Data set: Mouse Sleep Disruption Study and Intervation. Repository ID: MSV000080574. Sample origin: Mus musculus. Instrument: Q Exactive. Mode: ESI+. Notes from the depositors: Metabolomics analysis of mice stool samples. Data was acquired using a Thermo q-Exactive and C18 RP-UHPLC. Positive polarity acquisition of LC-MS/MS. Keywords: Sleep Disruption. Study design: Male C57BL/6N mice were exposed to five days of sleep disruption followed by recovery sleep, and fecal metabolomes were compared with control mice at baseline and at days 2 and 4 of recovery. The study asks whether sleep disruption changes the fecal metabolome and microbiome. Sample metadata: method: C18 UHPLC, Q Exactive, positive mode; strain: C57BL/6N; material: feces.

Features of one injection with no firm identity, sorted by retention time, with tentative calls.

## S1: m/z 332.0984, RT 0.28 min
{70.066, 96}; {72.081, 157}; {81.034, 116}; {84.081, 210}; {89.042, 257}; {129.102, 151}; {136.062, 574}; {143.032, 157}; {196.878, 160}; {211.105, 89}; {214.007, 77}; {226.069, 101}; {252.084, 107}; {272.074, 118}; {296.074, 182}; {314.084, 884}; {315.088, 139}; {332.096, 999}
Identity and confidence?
Low-mass fragments fit 84.081 C5H10N+, 81.034 C5H5O+, 72.081 C4H10N+, 70.066 C4H8N+. Commonly read as 84.081 (lysine or pipecolate immonium), though other structures fit. No formula scored well. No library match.

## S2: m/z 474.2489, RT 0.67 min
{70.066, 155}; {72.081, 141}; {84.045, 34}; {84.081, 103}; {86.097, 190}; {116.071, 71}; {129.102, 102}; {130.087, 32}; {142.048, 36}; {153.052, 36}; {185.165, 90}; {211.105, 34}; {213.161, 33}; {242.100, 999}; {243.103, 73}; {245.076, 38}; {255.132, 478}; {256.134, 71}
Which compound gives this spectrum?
Low-mass fragments fit 116.071 C5H10NO2+, 86.097 C5H12N+, 84.081 C5H10N+, 72.081 C4H10N+, 70.066 C4H8N+. Commonly read as 86.097 (leucine or isoleucine immonium), 70.066 (proline immonium), though other structures fit. No formula scored well. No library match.

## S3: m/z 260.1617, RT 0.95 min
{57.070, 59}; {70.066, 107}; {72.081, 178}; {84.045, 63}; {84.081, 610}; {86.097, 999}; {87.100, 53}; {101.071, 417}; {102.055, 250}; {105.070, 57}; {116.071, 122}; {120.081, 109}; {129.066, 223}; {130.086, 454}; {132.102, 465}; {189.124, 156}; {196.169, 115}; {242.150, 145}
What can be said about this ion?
Likely formula C11H21N3O4 ([M+H]+, ion C11H22N3O4+).
Annotated peaks: 242.150: C11H20N3O3+ (H2O lost); 189.124: C8H17N2O3+ (C3H5NO lost); 132.102: C6H14NO2+; 130.086: C6H12NO2+; 129.066: C5H9N2O2+; 120.081: C8H10N+; 116.071: C5H10NO2+; 105.070: C8H9+; 102.055: C4H8NO2+; 101.071: C4H9N2O+; 86.097: C5H12N+; 84.081: C5H10N+; 84.045: C4H6NO+; 72.081: C4H10N+; 70.066: C4H8N+; 57.070: C4H9+

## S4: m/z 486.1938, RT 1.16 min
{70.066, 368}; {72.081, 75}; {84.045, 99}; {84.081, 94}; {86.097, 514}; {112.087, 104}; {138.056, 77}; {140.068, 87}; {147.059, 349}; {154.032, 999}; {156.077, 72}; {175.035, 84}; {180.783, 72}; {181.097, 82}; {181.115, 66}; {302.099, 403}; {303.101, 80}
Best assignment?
Low-mass fragments fit 156.077 C6H10N3O2+, 138.056 C7H8NO2+, 112.087 C5H10N3+, 86.097 C5H12N+, 84.081 C5H10N+, 84.045 C4H6NO+, 72.081 C4H10N+, 70.066 C4H8N+. Commonly read as 86.097 (leucine or isoleucine immonium), 70.066 (proline immonium), though other structures fit. No formula scored well. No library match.

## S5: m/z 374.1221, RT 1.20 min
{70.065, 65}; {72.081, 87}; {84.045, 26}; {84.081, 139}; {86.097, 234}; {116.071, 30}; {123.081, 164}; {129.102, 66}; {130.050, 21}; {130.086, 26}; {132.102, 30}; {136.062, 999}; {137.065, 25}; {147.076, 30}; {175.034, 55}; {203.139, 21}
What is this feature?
Low-mass fragments fit 86.097 C5H12N+, 84.081 C5H10N+, 72.081 C4H10N+, 70.065 C4H8N+. Commonly read as 86.097 (leucine or isoleucine immonium), though other structures fit. No formula scored well. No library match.

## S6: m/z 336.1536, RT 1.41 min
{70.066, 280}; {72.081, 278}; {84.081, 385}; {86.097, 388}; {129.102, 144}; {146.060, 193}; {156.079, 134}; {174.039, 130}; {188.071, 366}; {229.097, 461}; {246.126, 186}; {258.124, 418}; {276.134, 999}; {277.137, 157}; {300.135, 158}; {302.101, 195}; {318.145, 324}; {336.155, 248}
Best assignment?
Ion formula probably C16H22N3O5+. This scan alone may not settle the call.
Annotated peaks: 336.155: C16H22N3O5+ precursor; 318.145: C16H20N3O4+ (H2O lost); 300.135: C16H18N3O3+ (2 H2O lost); 276.134: C14H18N3O3+ (C2H4O2 lost); 258.124: C14H16N3O2+ (C2H6O3 lost); 246.126: C15H18O3+•; 229.097: C13H13N2O2+; 188.071: C11H10NO2+; 174.039: C6H8NO5+; 146.060: C9H8NO+; 129.102: C6H13N2O+; 86.097: C5H12N+; 84.081: C5H10N+; 72.081: C4H10N+; 70.066: C4H8N+

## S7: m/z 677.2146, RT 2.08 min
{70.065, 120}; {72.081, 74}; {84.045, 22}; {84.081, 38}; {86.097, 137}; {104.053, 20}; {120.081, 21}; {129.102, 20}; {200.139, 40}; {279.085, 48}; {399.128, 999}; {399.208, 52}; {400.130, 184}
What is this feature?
Low-mass fragments fit 86.097 C5H12N+, 72.081 C4H10N+, 70.065 C4H8N+. No formula scored well. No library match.

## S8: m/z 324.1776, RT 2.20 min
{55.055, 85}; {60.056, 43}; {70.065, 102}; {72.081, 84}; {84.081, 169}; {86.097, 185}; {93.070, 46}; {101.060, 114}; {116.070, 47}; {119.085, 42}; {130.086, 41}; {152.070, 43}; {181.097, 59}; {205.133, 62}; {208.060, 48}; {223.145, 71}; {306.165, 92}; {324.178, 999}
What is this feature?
Likely formula C15H27NO5 ([M+Na]+, ion C15H27NNaO5+). This ion alone may not settle the call.
Annotated peaks: 324.178: C15H27NNaO5+ precursor; 152.070: C8H10NO2+; 130.086: C6H12NO2+; 119.085: C9H11+; 116.070: C5H10NO2+; 101.060: C5H9O2+; 93.070: C7H9+; 86.097: C5H12N+; 84.081: C5H10N+; 72.081: C4H10N+; 70.065: C4H8N+; 55.055: C4H7+

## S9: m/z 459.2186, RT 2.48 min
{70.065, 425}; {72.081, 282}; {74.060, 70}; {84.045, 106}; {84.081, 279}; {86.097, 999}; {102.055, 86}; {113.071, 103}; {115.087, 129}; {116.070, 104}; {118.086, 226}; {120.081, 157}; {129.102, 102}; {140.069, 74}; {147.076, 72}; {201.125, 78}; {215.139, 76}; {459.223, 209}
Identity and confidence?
Low-mass fragments fit 147.076 C5H11N2O3+, 120.081 C8H10N+, 118.086 C5H12NO2+, 116.070 C5H10NO2+, 115.087 C5H11N2O+, 113.071 C5H9N2O+, 102.055 C4H8NO2+, 86.097 C5H12N+, 84.081 C5H10N+, 84.045 C4H6NO+, 74.060 C3H8NO+, 72.081 C4H10N+, 70.065 C4H8N+. Commonly read as 120.081 (phenylalanine immonium), 86.097 (leucine or isoleucine immonium), 84.081 (lysine or pipecolate immonium), though other structures fit. Candidate ion formulas, none certain: C17H35N2O12+ (score 0.38, explains 93%). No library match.

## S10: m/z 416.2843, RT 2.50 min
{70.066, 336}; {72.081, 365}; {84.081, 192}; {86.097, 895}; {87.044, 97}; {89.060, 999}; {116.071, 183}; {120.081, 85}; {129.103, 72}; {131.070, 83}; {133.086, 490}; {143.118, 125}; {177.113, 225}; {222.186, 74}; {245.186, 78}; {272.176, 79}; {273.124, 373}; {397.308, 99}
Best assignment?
Low-mass fragments fit 129.103 C6H13N2O+, 120.081 C8H10N+, 116.071 C5H10NO2+, 89.060 C4H9O2+, 87.044 C4H7O2+, 86.097 C5H12N+, 84.081 C5H10N+, 72.081 C4H10N+, 70.066 C4H8N+. Commonly read as 89.060 (polyethylene glycol unit), 86.097 (leucine or isoleucine immonium), 84.081 (lysine or pipecolate immonium), though other structures fit. No formula scored well. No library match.

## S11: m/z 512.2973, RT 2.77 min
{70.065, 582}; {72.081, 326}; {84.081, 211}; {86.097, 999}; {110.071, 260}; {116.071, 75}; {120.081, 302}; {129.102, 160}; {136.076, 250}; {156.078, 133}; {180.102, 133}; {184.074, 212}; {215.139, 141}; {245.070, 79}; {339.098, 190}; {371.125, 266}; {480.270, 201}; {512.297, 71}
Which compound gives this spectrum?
Mass differences fit CH4O to 480.270. Low-mass fragments fit 136.076 C8H10NO+, 120.081 C8H10N+, 116.071 C5H10NO2+, 110.071 C5H8N3+, 86.097 C5H12N+, 84.081 C5H10N+, 72.081 C4H10N+, 70.065 C4H8N+. Commonly read as 136.076 (tyrosine immonium), 120.081 (phenylalanine immonium), 110.071 (histidine immonium), though other structures fit. Candidate ion formulas, none certain: C25H42N3O8+ (score 0.15, explains 87%). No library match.

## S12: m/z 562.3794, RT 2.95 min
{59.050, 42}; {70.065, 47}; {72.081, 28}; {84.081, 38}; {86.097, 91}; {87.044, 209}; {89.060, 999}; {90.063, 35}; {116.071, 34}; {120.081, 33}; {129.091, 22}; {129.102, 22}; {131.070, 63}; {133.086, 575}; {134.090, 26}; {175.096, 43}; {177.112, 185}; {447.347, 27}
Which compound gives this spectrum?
Low-mass fragments fit 89.060 C4H9O2+, 87.044 C4H7O2+, 86.097 C5H12N+. Commonly read as 89.060 (polyethylene glycol unit), though other structures fit. No formula scored well. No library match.

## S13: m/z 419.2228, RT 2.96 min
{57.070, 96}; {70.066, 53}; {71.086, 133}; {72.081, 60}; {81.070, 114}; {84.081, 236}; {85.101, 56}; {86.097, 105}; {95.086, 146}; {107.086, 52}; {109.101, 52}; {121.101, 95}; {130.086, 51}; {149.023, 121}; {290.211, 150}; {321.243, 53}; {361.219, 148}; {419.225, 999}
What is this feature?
Low-mass fragments fit 109.101 C8H13+, 107.086 C8H11+, 95.086 C7H11+, 86.097 C5H12N+, 85.101 C6H13+, 84.081 C5H10N+, 81.070 C6H9+, 72.081 C4H10N+, 71.086 C5H11+, 70.066 C4H8N+, 57.070 C4H9+. Commonly read as 86.097 (leucine or isoleucine immonium), 84.081 (lysine or pipecolate immonium), 70.066 (proline immonium), though other structures fit. No formula scored well. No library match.

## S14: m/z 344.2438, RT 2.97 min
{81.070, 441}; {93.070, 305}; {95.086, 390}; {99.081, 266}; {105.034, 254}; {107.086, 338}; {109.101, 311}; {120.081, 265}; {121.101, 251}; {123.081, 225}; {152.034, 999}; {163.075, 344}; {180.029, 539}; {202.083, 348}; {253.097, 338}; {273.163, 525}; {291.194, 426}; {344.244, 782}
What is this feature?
Ion formula probably C18H34NO5+. This scan alone may not settle the call.
Annotated peaks: 344.244: C18H34NO5+ precursor; 291.194: C18H27O3+ (2 H2O + NH3 lost); 163.075: C10H11O2+; 152.034: C7H6NO3+; 123.081: C8H11O+; 120.081: C8H10N+; 109.101: C8H13+; 107.086: C8H11+; 105.034: C7H5O+; 99.081: C6H11O+; 95.086: C7H11+; 93.070: C7H9+; 81.070: C6H9+

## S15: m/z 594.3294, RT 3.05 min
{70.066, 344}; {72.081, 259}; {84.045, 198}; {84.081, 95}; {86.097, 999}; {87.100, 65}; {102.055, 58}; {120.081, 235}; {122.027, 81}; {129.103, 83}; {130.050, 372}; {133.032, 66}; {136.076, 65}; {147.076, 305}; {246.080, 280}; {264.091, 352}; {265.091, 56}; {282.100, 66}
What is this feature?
Low-mass fragments fit 147.076 C5H11N2O3+, 136.076 C8H10NO+, 130.050 C5H8NO3+, 129.103 C6H13N2O+, 120.081 C8H10N+, 102.055 C4H8NO2+, 86.097 C5H12N+, 84.081 C5H10N+, 84.045 C4H6NO+, 72.081 C4H10N+, 70.066 C4H8N+. Commonly read as 120.081 (phenylalanine immonium), 86.097 (leucine or isoleucine immonium), 84.045 (glutamate or glutamine fragment), though other structures fit. No formula scored well. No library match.

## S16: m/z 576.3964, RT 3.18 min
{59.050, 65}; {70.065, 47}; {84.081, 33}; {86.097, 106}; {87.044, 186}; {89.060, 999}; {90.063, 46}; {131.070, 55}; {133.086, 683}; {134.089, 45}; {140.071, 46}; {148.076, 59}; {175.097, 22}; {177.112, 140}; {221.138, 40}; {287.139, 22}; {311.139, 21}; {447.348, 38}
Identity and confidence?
Likely formula C26H54O12 ([M+NH4]+, ion C26H58NO12+). Class: Organooxygen compounds.
Annotated peaks: 177.112: C8H17O4+; 133.086: C6H13O3+; 131.070: C6H11O3+; 89.060: C4H9O2+; 87.044: C4H7O2+; 59.050: C3H7O+
Chance of each structure for C26H54O12 [M+NH4]+: 0.20 CCCCOCCOCCOCCOCCOCCOCCOCCOCCOCCOCCOCCO; 0.04 CC(C)(C)OCCOCCOCCOCCOCCOCCOCCOCCOCCOCCOCCO (in silico); 0.76 not listed

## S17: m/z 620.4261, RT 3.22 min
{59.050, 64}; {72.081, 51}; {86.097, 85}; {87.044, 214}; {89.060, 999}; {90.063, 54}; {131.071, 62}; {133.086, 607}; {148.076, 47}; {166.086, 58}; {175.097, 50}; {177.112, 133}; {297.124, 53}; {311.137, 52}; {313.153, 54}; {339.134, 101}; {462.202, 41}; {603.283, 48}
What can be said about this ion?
Ion formula probably C28H62NO13+.
Annotated peaks: 177.112: C8H17O4+; 175.097: C8H15O4+; 166.086: C9H12NO2+; 148.076: C9H10NO+; 133.086: C6H13O3+; 131.071: C6H11O3+; 89.060: C4H9O2+; 87.044: C4H7O2+; 86.097: C5H12N+; 72.081: C4H10N+; 59.050: C3H7O+

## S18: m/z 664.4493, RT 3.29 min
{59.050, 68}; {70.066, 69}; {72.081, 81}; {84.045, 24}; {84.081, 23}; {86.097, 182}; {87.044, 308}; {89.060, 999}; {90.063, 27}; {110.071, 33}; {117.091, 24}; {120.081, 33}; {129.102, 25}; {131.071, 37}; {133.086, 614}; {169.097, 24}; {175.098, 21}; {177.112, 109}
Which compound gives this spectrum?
Low-mass fragments fit 89.060 C4H9O2+, 87.044 C4H7O2+, 86.097 C5H12N+, 72.081 C4H10N+, 70.066 C4H8N+, 59.050 C3H7O+. Commonly read as 89.060 (polyethylene glycol unit), 86.097 (leucine or isoleucine immonium), though other structures fit. No formula scored well. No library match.

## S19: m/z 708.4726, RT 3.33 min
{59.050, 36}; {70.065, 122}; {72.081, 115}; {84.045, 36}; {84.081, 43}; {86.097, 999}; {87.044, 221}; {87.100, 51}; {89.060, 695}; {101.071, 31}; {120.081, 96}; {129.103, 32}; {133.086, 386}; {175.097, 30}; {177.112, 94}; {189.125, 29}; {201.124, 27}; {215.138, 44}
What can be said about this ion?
Low-mass fragments fit 120.081 C8H10N+, 89.060 C4H9O2+, 87.044 C4H7O2+, 86.097 C5H12N+, 72.081 C4H10N+, 70.065 C4H8N+. Commonly read as 89.060 (polyethylene glycol unit), 86.097 (leucine or isoleucine immonium), though other structures fit. No formula scored well. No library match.

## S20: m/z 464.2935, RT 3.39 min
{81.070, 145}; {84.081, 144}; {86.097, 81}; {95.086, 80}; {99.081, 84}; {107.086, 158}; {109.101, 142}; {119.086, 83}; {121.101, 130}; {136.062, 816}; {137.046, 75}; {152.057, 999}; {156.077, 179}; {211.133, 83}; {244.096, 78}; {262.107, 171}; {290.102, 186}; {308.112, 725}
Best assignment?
Low-mass fragments fit 119.086 C9H11+, 109.101 C8H13+, 107.086 C8H11+, 99.081 C6H11O+, 95.086 C7H11+, 86.097 C5H12N+, 84.081 C5H10N+, 81.070 C6H9+. No formula scored well. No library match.

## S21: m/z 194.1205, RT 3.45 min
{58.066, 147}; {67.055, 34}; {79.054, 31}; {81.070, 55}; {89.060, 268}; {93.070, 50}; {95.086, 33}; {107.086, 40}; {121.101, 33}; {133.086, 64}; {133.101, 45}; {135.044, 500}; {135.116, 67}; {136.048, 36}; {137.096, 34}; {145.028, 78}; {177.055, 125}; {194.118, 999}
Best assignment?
Low-mass fragments fit 89.060 C4H9O2+, 58.066 C3H8N+. Commonly read as 89.060 (polyethylene glycol unit), though other structures fit. No formula scored well. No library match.

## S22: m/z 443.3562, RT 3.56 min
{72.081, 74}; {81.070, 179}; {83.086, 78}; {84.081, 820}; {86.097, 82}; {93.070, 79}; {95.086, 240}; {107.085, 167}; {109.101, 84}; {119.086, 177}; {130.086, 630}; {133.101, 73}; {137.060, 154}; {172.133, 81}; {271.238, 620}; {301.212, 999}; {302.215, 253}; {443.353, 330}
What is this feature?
Low-mass fragments fit 133.101 C10H13+, 119.086 C9H11+, 109.101 C8H13+, 107.085 C8H11+, 95.086 C7H11+, 93.070 C7H9+, 86.097 C5H12N+, 84.081 C5H10N+, 83.086 C6H11+, 81.070 C6H9+, 72.081 C4H10N+. Commonly read as 84.081 (lysine or pipecolate immonium), though other structures fit. No formula scored well. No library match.

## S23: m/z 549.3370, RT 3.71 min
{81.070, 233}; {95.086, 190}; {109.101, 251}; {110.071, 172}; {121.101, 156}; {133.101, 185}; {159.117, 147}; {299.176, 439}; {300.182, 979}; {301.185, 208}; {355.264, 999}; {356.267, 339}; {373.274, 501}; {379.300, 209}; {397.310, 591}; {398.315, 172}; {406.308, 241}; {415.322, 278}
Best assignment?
Low-mass fragments fit 159.117 C12H15+, 133.101 C10H13+, 110.071 C5H8N3+, 109.101 C8H13+, 95.086 C7H11+, 81.070 C6H9+. Commonly read as 110.071 (histidine immonium), though other structures fit. No formula scored well. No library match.

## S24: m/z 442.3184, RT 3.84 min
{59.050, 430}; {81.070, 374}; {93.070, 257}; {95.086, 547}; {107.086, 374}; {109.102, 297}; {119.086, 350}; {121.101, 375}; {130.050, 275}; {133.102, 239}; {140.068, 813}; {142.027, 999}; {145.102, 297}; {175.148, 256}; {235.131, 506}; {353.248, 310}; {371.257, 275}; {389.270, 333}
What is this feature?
The ion is C24H44NO6+. This scan alone may not settle the call.
Annotated peaks: 389.270: C24H37O4+ (2 H2O + NH3 lost); 371.257: C24H35O3+ (H9NO3 lost); 353.248: C24H33O2+ (H11NO4 lost); 175.148: C13H19+; 145.102: C11H13+; 142.027: C6H6O4+•; 133.102: C10H13+; 119.086: C9H11+; 109.102: C8H13+; 107.086: C8H11+; 95.086: C7H11+; 93.070: C7H9+; 81.070: C6H9+; 59.050: C3H7O+

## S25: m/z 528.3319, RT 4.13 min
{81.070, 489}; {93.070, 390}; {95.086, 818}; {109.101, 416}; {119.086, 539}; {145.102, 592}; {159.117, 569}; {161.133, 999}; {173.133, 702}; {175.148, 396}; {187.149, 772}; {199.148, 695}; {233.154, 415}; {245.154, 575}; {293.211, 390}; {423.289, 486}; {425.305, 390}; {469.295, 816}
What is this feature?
Likely formula C31H45NO6 ([M+H]+, ion C31H46NO6+).
Annotated peaks: 469.295: C29H41O5+ (C2H5NO lost); 425.305: C28H41O3+; 423.289: C28H39O3+; 293.211: C18H29O3+; 245.154: C16H21O2+; 233.154: C15H21O2+; 199.148: C15H19+; 187.149: C14H19+; 175.148: C13H19+; 173.133: C13H17+; 161.133: C12H17+; 159.117: C12H15+; 145.102: C11H13+; 119.086: C9H11+; 109.101: C8H13+; 95.086: C7H11+; 93.070: C7H9+; 81.070: C6H9+
